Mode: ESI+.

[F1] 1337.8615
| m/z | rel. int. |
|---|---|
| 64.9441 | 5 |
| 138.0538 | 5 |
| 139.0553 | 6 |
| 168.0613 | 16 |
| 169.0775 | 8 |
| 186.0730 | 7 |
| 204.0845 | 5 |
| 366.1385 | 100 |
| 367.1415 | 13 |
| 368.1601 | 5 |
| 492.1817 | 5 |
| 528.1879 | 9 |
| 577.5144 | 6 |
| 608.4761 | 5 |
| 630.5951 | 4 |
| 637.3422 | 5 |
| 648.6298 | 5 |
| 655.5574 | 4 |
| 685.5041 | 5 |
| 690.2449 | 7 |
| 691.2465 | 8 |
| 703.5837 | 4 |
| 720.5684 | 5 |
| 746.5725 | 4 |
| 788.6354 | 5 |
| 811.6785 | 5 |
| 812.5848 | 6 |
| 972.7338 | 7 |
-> Ion C68H125N2O23+, likely [M+H]+ of C68H124N2O23; structure open. Likely class: Sphingolipids. Eluted at 7.9 min.
Possible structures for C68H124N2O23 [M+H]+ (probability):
  Gb4Cer d18:1/24:1, CCCCCCCCC=CCCCCCCCCCCCCCC(=O)NC(COC1OC(CO)C(OC2OC(CO)C(OC3OC(CO)C(O)C(OC4OC(CO)C(O)C(O)C4NC(C)=O)C3O)C(O)C2O)C(O)C1O)C(O)C=CCCCCCCCCCCCCC, p=15%
  GA1 d20:0/22:2, CCCCCC=CCC=CCCCCCCCCCCCC(=O)NC(COC1OC(CO)C(OC2OC(CO)C(OC3OC(CO)C(O)C(OC4OC(CO)C(O)C(O)C4O)C3NC(C)=O)C(O)C2O)C(O)C1O)C(O)CCCCCCCCCCCCCCCCC, p=10%
  GA1 d18:1/24:1, CCCCCCCCC=CCCCCCCCCCCCCCC(=O)NC(COC1OC(CO)C(OC2OC(CO)C(OC3OC(CO)C(O)C(OC4OC(CO)C(O)C(O)C4O)C3NC(C)=O)C(O)C2O)C(O)C1O)C(O)C=CCCCCCCCCCCCCC, p=10%
  iGb4Cer d18:1/24:1, CCCCCCCCC=CCCCCCCCCCCCCCC(=O)NC(COC1OC(CO)C(OC2OC(CO)C(O)C(OC3OC(CO)C(O)C(OC4OC(CO)C(O)C(O)C4NC(C)=O)C3O)C2O)C(O)C1O)C(O)C=CCCCCCCCCCCCCC, p=5%
  GA1 d20:1/22:1, CCCCCCCCC=CCCCCCCCCCCCC(=O)NC(COC1OC(CO)C(OC2OC(CO)C(OC3OC(CO)C(O)C(OC4OC(CO)C(O)C(O)C4O)C3NC(C)=O)C(O)C2O)C(O)C1O)C(O)C=CCCCCCCCCCCCCCCC, p=4%
  something else, p=56%
Annotated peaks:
  m/z 972.7338 C54H102NO13+
  m/z 366.1385 C14H24NO10+
  m/z 204.0845 C8H14NO5+
  m/z 138.0538 C7H8NO2+

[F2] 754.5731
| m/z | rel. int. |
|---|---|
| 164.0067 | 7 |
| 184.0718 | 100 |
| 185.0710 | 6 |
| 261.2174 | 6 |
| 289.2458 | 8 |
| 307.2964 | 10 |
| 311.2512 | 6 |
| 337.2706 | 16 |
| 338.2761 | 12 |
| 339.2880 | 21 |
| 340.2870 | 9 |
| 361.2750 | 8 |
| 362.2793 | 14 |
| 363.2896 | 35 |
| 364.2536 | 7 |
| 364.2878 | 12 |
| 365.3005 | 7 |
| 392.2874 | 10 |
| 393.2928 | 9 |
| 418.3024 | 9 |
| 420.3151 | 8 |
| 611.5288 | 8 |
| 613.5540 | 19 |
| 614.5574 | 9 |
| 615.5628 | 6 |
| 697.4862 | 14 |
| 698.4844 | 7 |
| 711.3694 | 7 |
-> Tentative composition C43H81NO7P+. Likely class: Glycerophospholipids. Eluted at 8.4 min.
Annotated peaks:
  m/z 613.5540 C41H73O3+
  m/z 363.2896 C23H39O3+
  m/z 362.2793 C19H41NO3P+
  m/z 339.2880 C21H39O3+
  m/z 337.2706 C21H37O3+
  m/z 307.2964 C21H39O+
  m/z 184.0718 C5H15NO4P+

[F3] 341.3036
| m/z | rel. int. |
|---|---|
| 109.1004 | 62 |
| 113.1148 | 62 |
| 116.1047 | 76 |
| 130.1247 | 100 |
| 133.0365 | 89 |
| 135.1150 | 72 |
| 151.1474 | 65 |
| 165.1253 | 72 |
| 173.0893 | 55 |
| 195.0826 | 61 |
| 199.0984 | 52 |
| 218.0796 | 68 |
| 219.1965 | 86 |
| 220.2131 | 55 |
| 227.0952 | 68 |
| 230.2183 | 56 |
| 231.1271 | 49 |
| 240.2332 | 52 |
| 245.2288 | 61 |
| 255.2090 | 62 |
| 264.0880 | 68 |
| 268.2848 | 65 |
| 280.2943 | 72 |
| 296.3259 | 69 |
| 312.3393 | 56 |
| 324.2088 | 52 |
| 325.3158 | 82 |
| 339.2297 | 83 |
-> Tentative composition C21H41O3+. Eluted at 8.4 min.

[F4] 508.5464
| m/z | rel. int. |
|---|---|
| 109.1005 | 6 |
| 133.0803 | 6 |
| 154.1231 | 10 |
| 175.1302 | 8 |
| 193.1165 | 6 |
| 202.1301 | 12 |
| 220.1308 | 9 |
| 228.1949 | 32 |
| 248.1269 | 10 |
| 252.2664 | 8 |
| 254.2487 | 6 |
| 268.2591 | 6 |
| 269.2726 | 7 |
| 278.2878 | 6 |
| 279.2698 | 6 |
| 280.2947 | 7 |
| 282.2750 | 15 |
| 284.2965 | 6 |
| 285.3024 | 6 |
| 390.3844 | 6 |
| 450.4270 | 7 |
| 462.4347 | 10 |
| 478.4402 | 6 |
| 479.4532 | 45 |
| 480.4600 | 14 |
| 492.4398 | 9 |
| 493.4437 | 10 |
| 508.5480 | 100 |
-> Fragments with one fitting formula: 154.1231 C9H16NO+, 109.1005 C8H13+. No formula scored well. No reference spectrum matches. Eluted at 8.5 min.

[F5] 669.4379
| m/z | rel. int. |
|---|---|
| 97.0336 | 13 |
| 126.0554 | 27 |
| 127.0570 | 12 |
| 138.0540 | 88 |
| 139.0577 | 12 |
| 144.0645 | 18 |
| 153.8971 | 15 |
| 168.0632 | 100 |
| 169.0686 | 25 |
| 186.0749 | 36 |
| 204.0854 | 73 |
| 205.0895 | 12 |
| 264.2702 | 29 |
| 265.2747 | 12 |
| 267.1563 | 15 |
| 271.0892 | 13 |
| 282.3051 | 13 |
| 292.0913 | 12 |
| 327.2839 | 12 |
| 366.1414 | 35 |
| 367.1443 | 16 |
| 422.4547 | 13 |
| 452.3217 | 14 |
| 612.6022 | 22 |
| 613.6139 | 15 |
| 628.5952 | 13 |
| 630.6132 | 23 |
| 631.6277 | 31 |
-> Fragments with one fitting formula: 144.0645 C6H10NO3+, 126.0554 C6H8NO2+. No formula scored well. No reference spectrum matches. Eluted at 8.8 min.

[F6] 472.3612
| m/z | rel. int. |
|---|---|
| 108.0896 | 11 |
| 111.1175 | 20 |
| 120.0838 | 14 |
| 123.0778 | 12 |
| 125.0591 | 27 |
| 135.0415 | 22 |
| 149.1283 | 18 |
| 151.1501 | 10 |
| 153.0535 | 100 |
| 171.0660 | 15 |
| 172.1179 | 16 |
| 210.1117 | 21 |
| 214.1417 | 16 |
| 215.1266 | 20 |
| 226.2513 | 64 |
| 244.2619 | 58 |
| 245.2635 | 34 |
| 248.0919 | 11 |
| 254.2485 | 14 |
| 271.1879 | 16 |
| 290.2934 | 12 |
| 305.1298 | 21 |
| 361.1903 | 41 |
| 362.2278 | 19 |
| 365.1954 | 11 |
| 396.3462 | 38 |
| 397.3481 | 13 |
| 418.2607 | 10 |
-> Tentative composition C26H50NO6+. Eluted at 9.0 min.
Annotated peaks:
  m/z 396.3462 C24H46NO3+ loss of C2H4O3
  m/z 271.1879 C15H27O4+
  m/z 254.2485 C16H32NO+
  m/z 244.2619 C15H34NO+
  m/z 226.2513 C15H32N+
  m/z 215.1266 C11H19O4+
  m/z 214.1417 C11H20NO3+
  m/z 210.1117 C11H16NO3+
  m/z 171.0660 C11H9NO+•
  m/z 153.0535 C8H9O3+
  m/z 125.0591 C7H9O2+
  m/z 111.1175 C8H15+

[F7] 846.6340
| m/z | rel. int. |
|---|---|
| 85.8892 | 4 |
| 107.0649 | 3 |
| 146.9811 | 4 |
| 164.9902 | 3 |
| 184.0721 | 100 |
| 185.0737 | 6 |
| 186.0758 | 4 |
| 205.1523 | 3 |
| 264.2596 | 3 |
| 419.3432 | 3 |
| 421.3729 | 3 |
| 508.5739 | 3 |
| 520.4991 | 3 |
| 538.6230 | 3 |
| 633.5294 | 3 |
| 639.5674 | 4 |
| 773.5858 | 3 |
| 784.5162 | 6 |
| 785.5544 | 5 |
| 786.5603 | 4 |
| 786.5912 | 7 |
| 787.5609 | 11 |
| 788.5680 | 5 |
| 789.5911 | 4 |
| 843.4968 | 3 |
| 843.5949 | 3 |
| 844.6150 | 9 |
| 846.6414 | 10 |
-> Tentative composition C50H89NO7P+. Eluted at 9.8 min.
Annotated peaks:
  m/z 846.6414 C50H89NO7P+ precursor
  m/z 787.5609 C47H80O7P+ loss of C3H9N
  m/z 184.0721 C5H15NO4P+

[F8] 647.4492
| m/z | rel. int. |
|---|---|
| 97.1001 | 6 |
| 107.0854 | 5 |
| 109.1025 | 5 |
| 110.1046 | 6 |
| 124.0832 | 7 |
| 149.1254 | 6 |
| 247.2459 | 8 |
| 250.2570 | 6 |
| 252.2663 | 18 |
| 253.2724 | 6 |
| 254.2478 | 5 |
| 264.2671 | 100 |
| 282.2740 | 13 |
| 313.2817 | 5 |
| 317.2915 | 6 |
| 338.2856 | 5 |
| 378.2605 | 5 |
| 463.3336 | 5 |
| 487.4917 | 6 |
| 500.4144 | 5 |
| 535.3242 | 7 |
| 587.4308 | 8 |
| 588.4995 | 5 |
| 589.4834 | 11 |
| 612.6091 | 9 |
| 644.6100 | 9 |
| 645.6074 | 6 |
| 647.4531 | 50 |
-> Fragments with one fitting formula: 107.0854 C8H11+, 97.1001 C7H13+. No formula scored well. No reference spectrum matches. Eluted at 9.9 min.

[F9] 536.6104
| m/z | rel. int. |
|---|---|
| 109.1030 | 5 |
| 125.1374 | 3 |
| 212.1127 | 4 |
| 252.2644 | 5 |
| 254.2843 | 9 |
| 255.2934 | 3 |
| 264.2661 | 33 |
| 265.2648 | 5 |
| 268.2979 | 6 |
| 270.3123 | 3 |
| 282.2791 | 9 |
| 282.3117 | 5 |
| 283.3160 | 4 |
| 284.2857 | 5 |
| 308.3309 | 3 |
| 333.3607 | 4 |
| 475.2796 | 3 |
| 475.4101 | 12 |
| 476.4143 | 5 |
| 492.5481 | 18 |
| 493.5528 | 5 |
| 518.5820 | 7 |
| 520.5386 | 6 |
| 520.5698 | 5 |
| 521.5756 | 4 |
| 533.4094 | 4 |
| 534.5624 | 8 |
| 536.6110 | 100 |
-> Tentative composition C37H78N+. Eluted at 10.3 min.

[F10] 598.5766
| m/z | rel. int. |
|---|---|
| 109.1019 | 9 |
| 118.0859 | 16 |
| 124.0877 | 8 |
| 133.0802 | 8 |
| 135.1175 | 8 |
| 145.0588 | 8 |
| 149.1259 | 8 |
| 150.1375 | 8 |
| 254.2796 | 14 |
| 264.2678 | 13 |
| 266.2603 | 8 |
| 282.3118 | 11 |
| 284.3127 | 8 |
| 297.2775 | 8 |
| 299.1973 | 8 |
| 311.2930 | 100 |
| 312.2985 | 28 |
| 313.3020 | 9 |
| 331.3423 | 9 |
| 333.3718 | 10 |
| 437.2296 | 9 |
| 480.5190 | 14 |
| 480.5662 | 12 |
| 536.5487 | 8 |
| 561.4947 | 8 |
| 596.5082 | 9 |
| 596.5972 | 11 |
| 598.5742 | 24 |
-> Fragments with one fitting formula: 135.1175 C10H15+, 118.0859 C5H12NO2+, 109.1019 C8H13+. Candidate ion formulas, none certain: C37H76NO4+ (score 0.14, explains 40%). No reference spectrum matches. Eluted at 10.4 min.

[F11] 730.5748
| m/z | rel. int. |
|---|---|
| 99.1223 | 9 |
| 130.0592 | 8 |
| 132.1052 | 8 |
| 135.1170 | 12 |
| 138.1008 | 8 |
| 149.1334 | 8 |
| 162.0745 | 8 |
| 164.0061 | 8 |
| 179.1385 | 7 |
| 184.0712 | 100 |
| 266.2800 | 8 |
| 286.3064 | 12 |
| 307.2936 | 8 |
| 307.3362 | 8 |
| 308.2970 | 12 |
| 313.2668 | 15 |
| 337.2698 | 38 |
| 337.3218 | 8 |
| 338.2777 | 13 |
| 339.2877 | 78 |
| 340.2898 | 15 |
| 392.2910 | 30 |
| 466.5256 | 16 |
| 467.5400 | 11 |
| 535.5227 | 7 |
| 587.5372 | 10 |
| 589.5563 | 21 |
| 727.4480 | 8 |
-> Neutral losses: C2H8NO4P to 589.5563. Fragments with one fitting formula: 135.1170 C10H15+. No formula scored well. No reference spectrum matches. Eluted at 10.7 min.

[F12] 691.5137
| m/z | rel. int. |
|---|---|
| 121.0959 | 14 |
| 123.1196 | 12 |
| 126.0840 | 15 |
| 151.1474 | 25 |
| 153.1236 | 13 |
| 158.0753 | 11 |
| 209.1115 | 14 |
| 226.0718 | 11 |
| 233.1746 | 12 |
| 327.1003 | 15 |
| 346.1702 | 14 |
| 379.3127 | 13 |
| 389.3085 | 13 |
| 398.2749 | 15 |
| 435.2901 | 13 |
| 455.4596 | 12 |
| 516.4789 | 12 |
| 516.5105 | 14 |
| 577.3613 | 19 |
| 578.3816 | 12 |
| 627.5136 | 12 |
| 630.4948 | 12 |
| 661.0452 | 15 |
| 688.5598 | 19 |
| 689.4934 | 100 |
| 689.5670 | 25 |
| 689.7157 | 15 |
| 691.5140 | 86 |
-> Fragments with one fitting formula: 151.1474 C11H19+, 121.0959 C4H13N2O2+. No formula scored well. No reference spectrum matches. Eluted at 10.9 min.

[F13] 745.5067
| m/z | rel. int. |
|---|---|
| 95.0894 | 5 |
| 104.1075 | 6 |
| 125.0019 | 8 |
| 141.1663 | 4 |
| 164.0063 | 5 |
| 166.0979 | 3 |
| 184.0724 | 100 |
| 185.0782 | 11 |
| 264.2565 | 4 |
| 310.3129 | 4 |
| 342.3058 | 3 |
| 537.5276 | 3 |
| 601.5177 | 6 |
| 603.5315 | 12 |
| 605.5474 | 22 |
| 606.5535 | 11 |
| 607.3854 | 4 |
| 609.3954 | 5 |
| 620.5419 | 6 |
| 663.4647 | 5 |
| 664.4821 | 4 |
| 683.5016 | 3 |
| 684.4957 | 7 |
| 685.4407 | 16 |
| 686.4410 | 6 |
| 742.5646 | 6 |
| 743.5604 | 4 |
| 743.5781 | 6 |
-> Tentative composition C39H74N2O9P+. Eluted at 11.4 min.
Annotated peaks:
  m/z 686.4410 C36H65NO9P+ loss of C3H9N
  m/z 685.4407 C37H66O9P+ loss of C2H8N2
  m/z 684.4957 C38H71NO7P+ loss of CH3NO2
  m/z 663.4647 C34H68N2O8P+ loss of C5H6O
  m/z 184.0724 C5H15NO4P+
  m/z 104.1075 C5H14NO+

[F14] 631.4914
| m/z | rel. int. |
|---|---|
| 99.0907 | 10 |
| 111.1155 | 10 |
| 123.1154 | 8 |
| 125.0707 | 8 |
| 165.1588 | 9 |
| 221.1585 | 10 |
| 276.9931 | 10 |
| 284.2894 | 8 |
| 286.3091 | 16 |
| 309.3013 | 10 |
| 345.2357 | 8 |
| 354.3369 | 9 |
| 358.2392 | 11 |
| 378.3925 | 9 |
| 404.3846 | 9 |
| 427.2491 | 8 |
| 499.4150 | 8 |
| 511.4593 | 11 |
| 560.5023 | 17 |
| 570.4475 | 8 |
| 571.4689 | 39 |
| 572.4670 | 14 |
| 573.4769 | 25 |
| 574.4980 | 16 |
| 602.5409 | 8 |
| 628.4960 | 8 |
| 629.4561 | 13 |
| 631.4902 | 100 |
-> Neutral losses: C2H4O2 to 571.4689. Fragments with one fitting formula: 111.1155 C8H15+, 99.0907 C5H11N2+. No formula scored well. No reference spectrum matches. Eluted at 11.5 min.

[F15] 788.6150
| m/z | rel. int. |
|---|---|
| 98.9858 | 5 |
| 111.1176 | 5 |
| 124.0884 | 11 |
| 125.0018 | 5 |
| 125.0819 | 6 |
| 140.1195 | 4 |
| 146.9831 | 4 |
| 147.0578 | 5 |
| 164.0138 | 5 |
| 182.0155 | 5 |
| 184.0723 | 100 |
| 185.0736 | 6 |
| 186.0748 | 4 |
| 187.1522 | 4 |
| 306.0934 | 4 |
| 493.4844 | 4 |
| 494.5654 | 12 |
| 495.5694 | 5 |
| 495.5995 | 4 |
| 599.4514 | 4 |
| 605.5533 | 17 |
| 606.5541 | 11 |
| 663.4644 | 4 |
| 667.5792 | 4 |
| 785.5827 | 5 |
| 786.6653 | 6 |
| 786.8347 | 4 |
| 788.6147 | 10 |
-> Probably PC 36:1, C44H86NO8P, as [M+H]+. Eluted at 11.8 min.
Annotated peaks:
  m/z 788.6147 C44H87NO8P+ precursor
  m/z 605.5533 C42H71NO+•
  m/z 494.5654 C34H72N+
  m/z 184.0723 C5H15NO4P+

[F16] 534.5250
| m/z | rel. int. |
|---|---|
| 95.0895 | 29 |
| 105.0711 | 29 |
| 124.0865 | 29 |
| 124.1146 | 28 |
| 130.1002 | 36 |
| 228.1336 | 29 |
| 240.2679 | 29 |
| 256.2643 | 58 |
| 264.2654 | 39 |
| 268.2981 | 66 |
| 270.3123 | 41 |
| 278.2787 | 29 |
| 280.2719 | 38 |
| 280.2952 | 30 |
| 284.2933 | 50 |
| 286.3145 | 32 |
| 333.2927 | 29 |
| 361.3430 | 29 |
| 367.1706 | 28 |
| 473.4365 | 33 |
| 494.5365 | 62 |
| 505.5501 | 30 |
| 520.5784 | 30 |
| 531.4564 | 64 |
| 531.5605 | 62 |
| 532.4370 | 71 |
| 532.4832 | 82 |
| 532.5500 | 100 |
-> Tentative composition C35H68NO2+. This scan alone may not settle the call. Some main peaks are unassigned, so the spectrum may be mixed. Eluted at 11.9 min.

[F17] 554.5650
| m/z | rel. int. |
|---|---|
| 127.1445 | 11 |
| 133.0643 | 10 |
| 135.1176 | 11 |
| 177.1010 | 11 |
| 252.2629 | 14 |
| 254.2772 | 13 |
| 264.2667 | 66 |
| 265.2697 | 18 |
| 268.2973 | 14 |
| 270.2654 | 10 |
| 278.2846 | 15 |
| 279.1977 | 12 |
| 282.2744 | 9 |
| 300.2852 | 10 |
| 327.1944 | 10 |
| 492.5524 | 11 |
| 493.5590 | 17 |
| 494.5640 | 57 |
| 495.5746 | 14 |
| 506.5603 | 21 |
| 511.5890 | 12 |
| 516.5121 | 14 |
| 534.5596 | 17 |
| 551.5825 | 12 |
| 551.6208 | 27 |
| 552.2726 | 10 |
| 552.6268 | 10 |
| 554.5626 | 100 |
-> Neutral losses: HF to 534.5596, CH4S to 506.5603. No formula scored well. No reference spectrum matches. Eluted at 11.9 min.

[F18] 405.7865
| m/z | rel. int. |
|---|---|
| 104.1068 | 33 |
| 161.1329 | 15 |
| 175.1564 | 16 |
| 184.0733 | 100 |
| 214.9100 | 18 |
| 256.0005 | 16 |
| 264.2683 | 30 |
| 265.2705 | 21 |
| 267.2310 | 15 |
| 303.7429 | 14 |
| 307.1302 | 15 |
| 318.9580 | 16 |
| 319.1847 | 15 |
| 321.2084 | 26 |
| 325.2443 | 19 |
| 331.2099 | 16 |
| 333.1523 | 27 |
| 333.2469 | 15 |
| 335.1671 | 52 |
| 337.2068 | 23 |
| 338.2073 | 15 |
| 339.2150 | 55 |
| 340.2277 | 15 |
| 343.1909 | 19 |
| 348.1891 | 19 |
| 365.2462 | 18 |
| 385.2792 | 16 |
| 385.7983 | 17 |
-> Fragments with one fitting formula: 161.1329 C12H17+, 104.1068 C5H14NO+. No formula scored well. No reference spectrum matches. Eluted at 13.4 min.

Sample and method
Organism or sample type: Homo sapiens
Mass spectrometer: maXis
Sample metadata: dose: pH 6; treatment: culture in medium at set pH; clinical group: cystic fibrosis; material: cystic fibrosis sputum
Title: WinCF pH Experiment Dec 2015
MassIVE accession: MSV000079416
